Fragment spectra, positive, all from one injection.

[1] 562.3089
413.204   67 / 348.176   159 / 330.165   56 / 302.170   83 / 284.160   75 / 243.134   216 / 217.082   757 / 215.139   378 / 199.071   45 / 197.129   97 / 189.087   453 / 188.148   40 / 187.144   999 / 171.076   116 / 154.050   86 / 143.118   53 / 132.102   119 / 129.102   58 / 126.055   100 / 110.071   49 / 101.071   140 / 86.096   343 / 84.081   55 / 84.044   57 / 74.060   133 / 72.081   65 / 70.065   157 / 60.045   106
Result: Ion formula probably C24H44N5O10+. Another ion of the same compound would help confirm this. Eluted at 2.7 min.
Peaks:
m/z 60.045 C2H6NO+
m/z 70.065 C4H8N+
m/z 72.081 C4H10N+
m/z 74.060 C3H8NO+
m/z 84.044 C4H6NO+
m/z 84.081 C5H10N+
m/z 86.096 C5H12N+
m/z 101.071 C4H9N2O+
m/z 110.071 C5H8N3+
m/z 126.055 C6H8NO2+
m/z 129.102 C6H13N2O+
m/z 132.102 C6H14NO2+
m/z 143.118 C7H15N2O+
m/z 154.050 C7H8NO3+
m/z 171.076 C7H11N2O3+
m/z 187.144 C9H19N2O2+
m/z 189.087 C7H13N2O4+
m/z 197.129 C10H17N2O2+
m/z 199.071 C8H11N2O4+
m/z 215.139 C10H19N2O3+
m/z 217.082 C8H13N2O5+
m/z 243.134 C11H19N2O4+
m/z 284.160 C13H22N3O4+
m/z 302.170 C13H24N3O5+
m/z 330.165 C14H24N3O6+
m/z 348.176 C14H26N3O7+
m/z 413.204 C18H29N4O7+ (C6H15NO3 lost)

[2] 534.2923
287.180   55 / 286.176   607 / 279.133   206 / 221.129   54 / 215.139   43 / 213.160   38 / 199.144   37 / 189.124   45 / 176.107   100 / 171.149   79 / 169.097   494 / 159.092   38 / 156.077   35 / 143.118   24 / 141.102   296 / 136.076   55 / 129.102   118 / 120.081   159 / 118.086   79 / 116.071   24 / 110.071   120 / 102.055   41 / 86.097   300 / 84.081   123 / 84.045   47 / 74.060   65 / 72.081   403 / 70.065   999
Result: Small ions: 136.076 C8H10NO+, 129.102 C6H13N2O+, 120.081 C8H10N+, 118.086 C5H12NO2+, 110.071 C5H8N3+, 86.097 C5H12N+, 84.081 C5H10N+, 74.060 C3H8NO+, 72.081 C4H10N+, 70.065 C4H8N+. Commonly read as 120.081 (phenylalanine immonium), 86.097 (leucine or isoleucine immonium), 70.065 (proline immonium), though other structures fit. Tentative formulas, best first: C26H40N5O7+ 0.11. Eluted at 2.7 min.

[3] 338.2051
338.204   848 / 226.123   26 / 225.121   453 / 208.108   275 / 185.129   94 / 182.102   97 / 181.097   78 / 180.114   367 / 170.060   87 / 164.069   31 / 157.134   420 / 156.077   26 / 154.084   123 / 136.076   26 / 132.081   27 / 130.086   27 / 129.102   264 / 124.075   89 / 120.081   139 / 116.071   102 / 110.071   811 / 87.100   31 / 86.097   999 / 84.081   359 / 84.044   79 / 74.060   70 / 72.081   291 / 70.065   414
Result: C15H29N3NaO4+; most likely C15H29N3O4 as [M+Na]+. No structure assigned. Another ion of the same compound would help confirm this. Eluted at 2.7 min.
Peaks:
m/z 70.065 C4H8N+
m/z 72.081 C4H10N+
m/z 74.060 C3H8NO+
m/z 84.044 C4H6NO+
m/z 84.081 C5H10N+
m/z 86.097 C5H12N+
m/z 110.071 C5H8N3+
m/z 116.071 C5H10NO2+
m/z 120.081 C8H10N+
m/z 124.075 C7H10NO+
m/z 129.102 C6H13N2O+
m/z 154.084 C6H13NNaO2+ (C9H16N2O2 lost)
m/z 157.134 C8H17N2O+ (C7H12NNaO3 lost)
m/z 170.060 C11H8NO+ (C4H21N2NaO3 lost)
m/z 180.114 C9H14N3O+ (C6H15NaO3 lost)
m/z 181.097 C9H13N2O2+ (C6H16NNaO2 lost)
m/z 185.129 C9H17N2O2+ (C6H12NNaO2 lost)
m/z 225.121 C9H18N2NaO3+ (C6H11NO lost)
m/z 338.204 C15H29N3NaO4+ precursor

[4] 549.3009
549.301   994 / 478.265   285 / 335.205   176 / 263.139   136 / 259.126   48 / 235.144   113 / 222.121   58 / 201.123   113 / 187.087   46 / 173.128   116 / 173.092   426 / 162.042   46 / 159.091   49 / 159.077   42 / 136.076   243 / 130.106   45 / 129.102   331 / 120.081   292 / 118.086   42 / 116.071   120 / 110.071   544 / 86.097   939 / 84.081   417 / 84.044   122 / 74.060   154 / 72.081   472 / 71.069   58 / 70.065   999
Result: Ion formula probably C24H42N6NaO7+. Another ion of the same compound would help confirm this. Eluted at 2.7 min.
Peaks:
m/z 70.065 C4H8N+
m/z 72.081 C4H10N+
m/z 74.060 C3H8NO+
m/z 84.044 C4H6NO+
m/z 84.081 C5H10N+
m/z 86.097 C5H12N+
m/z 110.071 C5H8N3+
m/z 116.071 C5H10NO2+
m/z 118.086 C5H12NO2+
m/z 120.081 C8H10N+
m/z 129.102 C6H13N2O+
m/z 136.076 C8H10NO+
m/z 159.077 C6H11N2O3+
m/z 159.091 C10H11N2+
m/z 162.042 C6H4N5O+
m/z 173.092 C7H13N2O3+
m/z 173.128 C8H17N2O2+
m/z 187.087 C11H11N2O+
m/z 201.123 C9H17N2O3+
m/z 222.121 C9H17N3NaO2+
m/z 235.144 C13H19N2O2+
m/z 263.139 C14H19N2O3+
m/z 549.301 C24H42N6NaO7+ precursor

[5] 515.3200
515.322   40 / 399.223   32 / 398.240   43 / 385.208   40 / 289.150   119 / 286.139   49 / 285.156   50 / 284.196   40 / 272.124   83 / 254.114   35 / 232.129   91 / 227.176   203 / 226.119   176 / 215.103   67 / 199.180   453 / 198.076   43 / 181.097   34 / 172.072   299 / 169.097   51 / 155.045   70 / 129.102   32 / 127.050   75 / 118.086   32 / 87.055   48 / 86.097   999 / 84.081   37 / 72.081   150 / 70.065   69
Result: Small ions: 169.097 C8H13N2O2+, 155.045 C6H7N2O3+, 127.050 C5H7N2O2+, 86.097 C5H12N+, 72.081 C4H10N+, 70.065 C4H8N+. Commonly read as 86.097 (leucine or isoleucine immonium), though other structures fit. Tentative formulas, best first: C23H43N6O7+ 0.20; C26H44N4NaO5+ 0.09; C28H43N4O5+ 0.09. Eluted at 2.7 min.

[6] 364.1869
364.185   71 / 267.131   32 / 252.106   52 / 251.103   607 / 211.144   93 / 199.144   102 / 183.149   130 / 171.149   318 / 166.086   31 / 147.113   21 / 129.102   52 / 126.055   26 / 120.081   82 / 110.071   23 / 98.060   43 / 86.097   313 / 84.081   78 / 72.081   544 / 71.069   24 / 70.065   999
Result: Ion formula probably C18H26N3O5+. This spectrum alone may not be enough to confirm it. Eluted at 2.7 min.
Structure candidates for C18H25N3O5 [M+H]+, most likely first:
10% Libenzapril, NCCCCC(NC1CCc2ccccc2N(CC(=O)O)C1=O)C(=O)O
90% none of these
Peaks:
m/z 70.065 C4H8N+
m/z 72.081 C4H10N+
m/z 84.081 C5H10N+
m/z 86.097 C5H12N+
m/z 98.060 C5H8NO+
m/z 120.081 C8H10N+
m/z 129.102 C6H13N2O+
m/z 171.149 C9H19N2O+ (C9H7NO4 lost)
m/z 183.149 C10H19N2O+ (C8H7NO4 lost)
m/z 199.144 C10H19N2O2+ (C8H7NO3 lost)
m/z 211.144 C11H19N2O2+ (C7H7NO3 lost)
m/z 251.103 C12H15N2O4+ (C6H11NO lost)
m/z 364.185 C18H26N3O5+ precursor

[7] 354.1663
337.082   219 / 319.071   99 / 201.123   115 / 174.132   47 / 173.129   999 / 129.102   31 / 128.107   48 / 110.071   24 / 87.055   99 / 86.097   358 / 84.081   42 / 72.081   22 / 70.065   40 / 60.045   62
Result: Small ions: 173.129 C8H17N2O2+, 87.055 C3H7N2O+, 86.097 C5H12N+, 60.045 C2H6NO+. Commonly read as 86.097 (leucine or isoleucine immonium), though other structures fit. Tentative formulas, best first: C16H24N3O6+ 0.30. Eluted at 2.7 min.

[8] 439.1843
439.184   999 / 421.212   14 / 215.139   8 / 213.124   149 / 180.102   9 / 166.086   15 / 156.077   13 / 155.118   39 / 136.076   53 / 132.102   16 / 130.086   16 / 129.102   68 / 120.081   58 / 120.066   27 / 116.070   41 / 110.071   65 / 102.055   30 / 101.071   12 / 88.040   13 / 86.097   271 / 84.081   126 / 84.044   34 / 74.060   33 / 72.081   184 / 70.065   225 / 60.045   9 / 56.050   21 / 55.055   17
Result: C22H28N2NaO6+; most likely C22H28N2O6 as [M+Na]+. No structure assigned. Another ion of the same compound would help confirm this. Eluted at 2.8 min.
Peaks:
m/z 55.055 C4H7+
m/z 56.050 C3H6N+
m/z 70.065 C4H8N+
m/z 72.081 C4H10N+
m/z 74.060 C3H8NO+
m/z 84.044 C4H6NO+
m/z 84.081 C5H10N+
m/z 86.097 C5H12N+
m/z 88.040 C3H6NO2+
m/z 101.071 C4H9N2O+
m/z 102.055 C4H8NO2+
m/z 116.070 C5H10NO2+
m/z 120.066 C4H10NO3+
m/z 120.081 C8H10N+
m/z 129.102 C6H13N2O+
m/z 130.086 C6H12NO2+
m/z 132.102 C6H14NO2+
m/z 136.076 C8H10NO+
m/z 155.118 C8H15N2O+
m/z 166.086 C9H12NO2+
m/z 213.124 C10H17N2O3+
m/z 439.184 C22H28N2NaO6+ precursor

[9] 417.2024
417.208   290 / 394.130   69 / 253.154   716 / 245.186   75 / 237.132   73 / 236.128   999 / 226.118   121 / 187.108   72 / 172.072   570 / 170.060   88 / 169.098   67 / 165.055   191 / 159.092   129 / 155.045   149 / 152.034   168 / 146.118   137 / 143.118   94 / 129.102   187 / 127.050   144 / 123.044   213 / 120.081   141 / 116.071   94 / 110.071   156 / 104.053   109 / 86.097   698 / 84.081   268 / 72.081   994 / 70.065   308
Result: C22H29N2O6+; most likely C22H28N2O6 as [M+H]+. No structure assigned. Eluted at 2.8 min.
Structure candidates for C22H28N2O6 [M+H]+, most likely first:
15% O=C(CCc1ccc(O)c(O)c1)NCCCCNC(=O)CCc1ccc(O)c(O)c1 (in silico)
5% O=C(CCc1ccc(O)cc1O)NCCCCNC(=O)CCc1ccc(O)cc1O
80% none of these
Peaks:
m/z 70.065 C4H8N+
m/z 72.081 C4H10N+
m/z 84.081 C5H10N+
m/z 86.097 C5H12N+
m/z 116.071 C5H10NO2+
m/z 120.081 C8H10N+
m/z 123.044 C7H7O2+
m/z 127.050 C5H7N2O2+
m/z 129.102 C6H13N2O+
m/z 143.118 C7H15N2O+
m/z 146.118 C7H16NO2+
m/z 152.034 C7H6NO3+
m/z 155.045 C6H7N2O3+
m/z 159.092 C10H11N2+
m/z 165.055 C9H9O3+
m/z 169.098 C8H13N2O2+
m/z 170.060 C11H8NO+
m/z 187.108 C8H15N2O3+
m/z 236.128 C13H18NO3+ (C9H11NO3 lost)
m/z 253.154 C13H21N2O3+ (C9H8O3 lost)

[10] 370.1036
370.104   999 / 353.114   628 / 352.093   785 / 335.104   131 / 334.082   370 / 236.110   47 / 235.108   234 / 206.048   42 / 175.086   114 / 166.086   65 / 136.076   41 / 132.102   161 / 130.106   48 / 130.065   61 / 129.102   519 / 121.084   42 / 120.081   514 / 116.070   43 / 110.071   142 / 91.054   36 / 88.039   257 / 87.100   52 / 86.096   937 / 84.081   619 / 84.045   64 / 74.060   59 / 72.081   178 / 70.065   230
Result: Neutral losses: H2O to 352.093, 2 H2O to 334.082. Small ions: 130.065 C9H8N+, 120.081 C8H10N+, 110.071 C5H8N3+, 88.039 C3H6NO2+, 86.096 C5H12N+, 84.081 C5H10N+, 84.045 C4H6NO+, 74.060 C3H8NO+, 72.081 C4H10N+, 70.065 C4H8N+. Commonly read as 120.081 (phenylalanine immonium), 110.071 (histidine immonium), 86.096 (leucine or isoleucine immonium), though other structures fit. Eluted at 2.8 min.

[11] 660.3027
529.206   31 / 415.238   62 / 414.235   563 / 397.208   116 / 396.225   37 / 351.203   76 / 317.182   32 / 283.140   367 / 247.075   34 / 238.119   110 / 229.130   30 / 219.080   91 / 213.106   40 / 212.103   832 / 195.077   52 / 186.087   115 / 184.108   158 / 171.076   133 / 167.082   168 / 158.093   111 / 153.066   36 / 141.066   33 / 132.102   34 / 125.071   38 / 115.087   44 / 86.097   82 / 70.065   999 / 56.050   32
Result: Small ions: 171.076 C7H11N2O3+, 167.082 C8H11N2O2+, 86.097 C5H12N+, 70.065 C4H8N+. Commonly read as 70.065 (proline immonium), though other structures fit. Eluted at 2.8 min.

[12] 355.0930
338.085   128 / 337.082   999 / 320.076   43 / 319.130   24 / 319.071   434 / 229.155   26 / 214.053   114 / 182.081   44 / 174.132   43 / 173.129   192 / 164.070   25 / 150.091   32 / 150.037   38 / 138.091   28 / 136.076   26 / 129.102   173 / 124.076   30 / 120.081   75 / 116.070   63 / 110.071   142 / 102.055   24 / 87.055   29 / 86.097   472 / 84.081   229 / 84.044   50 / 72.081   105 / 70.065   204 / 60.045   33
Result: Neutral losses: H2O to 337.082, 2 H2O to 319.071. Small ions: 173.129 C8H17N2O2+, 129.102 C6H13N2O+, 120.081 C8H10N+, 116.070 C5H10NO2+, 86.097 C5H12N+, 84.081 C5H10N+, 84.044 C4H6NO+, 72.081 C4H10N+, 70.065 C4H8N+. Commonly read as 86.097 (leucine or isoleucine immonium), 84.081 (lysine or pipecolate immonium), 70.065 (proline immonium), though other structures fit. Eluted at 2.8 min.

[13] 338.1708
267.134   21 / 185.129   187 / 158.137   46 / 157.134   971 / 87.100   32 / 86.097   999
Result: Ion formula probably C16H24N3O5+. Eluted at 2.8 min.
Peaks:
m/z 86.097 C5H12N+
m/z 157.134 C8H17N2O+ (C8H7NO4 lost)
m/z 185.129 C9H17N2O2+ (C7H7NO3 lost)

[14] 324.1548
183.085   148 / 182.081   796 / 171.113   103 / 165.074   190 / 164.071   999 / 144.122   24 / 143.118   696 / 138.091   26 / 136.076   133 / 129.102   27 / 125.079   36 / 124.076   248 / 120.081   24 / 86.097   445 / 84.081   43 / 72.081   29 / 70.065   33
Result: Ion formula probably C15H22N3O5+. Eluted at 2.8 min.
Peaks:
m/z 84.081 C5H10N+
m/z 86.097 C5H12N+
m/z 124.076 C7H10NO+
m/z 136.076 C8H10NO+ (C7H12N2O4 lost)
m/z 143.118 C7H15N2O+ (C8H7NO4 lost)
m/z 164.071 C9H10NO2+ (C6H12N2O3 lost)
m/z 171.113 C8H15N2O2+ (C7H7NO3 lost)
m/z 182.081 C9H12NO3+ (C6H10N2O2 lost)

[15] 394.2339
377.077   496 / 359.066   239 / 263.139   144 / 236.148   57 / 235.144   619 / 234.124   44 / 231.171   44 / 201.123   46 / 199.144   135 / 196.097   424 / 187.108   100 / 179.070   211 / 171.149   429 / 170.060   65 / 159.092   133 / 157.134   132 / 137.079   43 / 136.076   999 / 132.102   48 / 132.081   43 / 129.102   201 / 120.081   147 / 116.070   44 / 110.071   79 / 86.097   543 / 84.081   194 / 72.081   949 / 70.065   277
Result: Tentatively Tyr-Val-Ile, CCC(C)C(NC(=O)C(NC(=O)C(N)Cc1ccc(O)cc1)C(C)C)C(=O)O or a related isomer (C20H31N3O5, [M+H]+). Eluted at 2.8 min.
Structure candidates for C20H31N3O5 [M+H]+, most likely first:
19% Tyr-Val-Ile, CCC(C)C(NC(=O)C(NC(=O)C(N)Cc1ccc(O)cc1)C(C)C)C(=O)O
4% Tyr-Val-Leu, CC(C)CC(NC(=O)C(NC(=O)C(N)Cc1ccc(O)cc1)C(C)C)C(=O)O
77% none of these
Peaks:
m/z 70.065 C4H8N+
m/z 72.081 C4H10N+
m/z 84.081 C5H10N+
m/z 86.097 C5H12N+
m/z 110.071 C5H8N3+
m/z 116.070 C5H10NO2+
m/z 120.081 C8H10N+
m/z 129.102 C6H13N2O+
m/z 132.081 C9H10N+
m/z 132.102 C6H14NO2+
m/z 136.076 C8H10NO+
m/z 157.134 C8H17N2O+
m/z 159.092 C10H11N2+
m/z 170.060 C11H8NO+
m/z 171.149 C9H19N2O+
m/z 179.070 C10H11O3+
m/z 187.108 C8H15N2O3+
m/z 196.097 C10H14NO3+ (C10H18N2O2 lost)
m/z 199.144 C10H19N2O2+ (C10H13NO3 lost)
m/z 201.123 C9H17N2O3+ (C11H15NO2 lost)
m/z 231.171 C11H23N2O3+ (C9H9NO2 lost)
m/z 234.124 C12H16N3O2+ (C8H16O3 lost)
m/z 235.144 C13H19N2O2+ (C7H13NO3 lost)
m/z 263.139 C14H19N2O3+ (C6H13NO2 lost)

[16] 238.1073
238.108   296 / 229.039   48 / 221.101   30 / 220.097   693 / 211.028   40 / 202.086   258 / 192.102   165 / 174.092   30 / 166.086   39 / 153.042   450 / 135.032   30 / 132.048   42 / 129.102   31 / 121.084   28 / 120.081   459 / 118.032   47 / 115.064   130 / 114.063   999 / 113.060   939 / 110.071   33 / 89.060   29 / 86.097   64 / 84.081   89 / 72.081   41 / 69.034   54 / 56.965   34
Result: Ion formula C12H16NO4+; adduct and structure open. Eluted at 2.8 min.
Peaks:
m/z 69.034 C4H5O+ (C8H11NO3 lost)
m/z 72.081 C4H10N+ (C8H6O4 lost)
m/z 84.081 C5H10N+ (C7H6O4 lost)
m/z 86.097 C5H12N+ (C7H4O4 lost)
m/z 113.060 C6H9O2+ (C6H7NO2 lost)
m/z 120.081 C8H10N+ (C4H6O4 lost)
m/z 153.042 C7H7NO3+•
m/z 192.102 C11H14NO2+ (CH2O2 lost)
m/z 202.086 C12H12NO2+ (2 H2O lost)
m/z 220.097 C12H14NO3+ (H2O lost)
m/z 238.108 C12H16NO4+ precursor

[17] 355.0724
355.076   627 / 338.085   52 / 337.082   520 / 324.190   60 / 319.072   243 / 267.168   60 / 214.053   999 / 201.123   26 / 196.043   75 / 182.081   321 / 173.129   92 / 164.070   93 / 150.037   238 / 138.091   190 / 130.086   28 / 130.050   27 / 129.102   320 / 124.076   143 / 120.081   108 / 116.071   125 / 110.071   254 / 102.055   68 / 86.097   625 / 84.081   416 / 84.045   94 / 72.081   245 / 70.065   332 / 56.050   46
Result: Neutral losses: C2H8NO4P to 214.053. Small ions: 138.091 C8H12NO+, 124.076 C7H10NO+, 120.081 C8H10N+, 116.071 C5H10NO2+, 110.071 C5H8N3+, 102.055 C4H8NO2+, 86.097 C5H12N+, 84.081 C5H10N+, 84.045 C4H6NO+, 72.081 C4H10N+, 70.065 C4H8N+. Commonly read as 110.071 (histidine immonium), 86.097 (leucine or isoleucine immonium), 84.081 (lysine or pipecolate immonium), though other structures fit. Eluted at 2.8 min.

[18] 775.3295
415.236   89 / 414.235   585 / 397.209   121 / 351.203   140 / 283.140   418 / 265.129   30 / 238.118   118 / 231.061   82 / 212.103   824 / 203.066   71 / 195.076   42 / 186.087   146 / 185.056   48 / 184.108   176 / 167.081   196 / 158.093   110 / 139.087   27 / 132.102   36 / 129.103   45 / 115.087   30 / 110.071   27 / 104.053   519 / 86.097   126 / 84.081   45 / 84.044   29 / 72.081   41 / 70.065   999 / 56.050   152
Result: Small ions: 86.097 C5H12N+, 70.065 C4H8N+, 56.050 C3H6N+. Commonly read as 70.065 (proline immonium), though other structures fit. Eluted at 2.8 min.

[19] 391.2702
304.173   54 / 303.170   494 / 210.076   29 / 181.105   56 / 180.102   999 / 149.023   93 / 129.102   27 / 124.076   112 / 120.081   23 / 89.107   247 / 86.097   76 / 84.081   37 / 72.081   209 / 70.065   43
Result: Small ions: 124.076 C7H10NO+, 89.107 C4H13N2+, 86.097 C5H12N+, 72.081 C4H10N+. Tentative formulas, best first: C21H35N4O3+ 0.44. Eluted at 2.9 min.

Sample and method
Source: Homo sapiens
Mass spectrometer: Q Exactive
Preparation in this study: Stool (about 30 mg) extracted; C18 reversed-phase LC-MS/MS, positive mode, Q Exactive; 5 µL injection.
Material: feces
Clinical group: inflammatory bowel disease
Method: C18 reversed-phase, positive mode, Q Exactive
Project: SEED - Hyperbaric
Keywords: stool
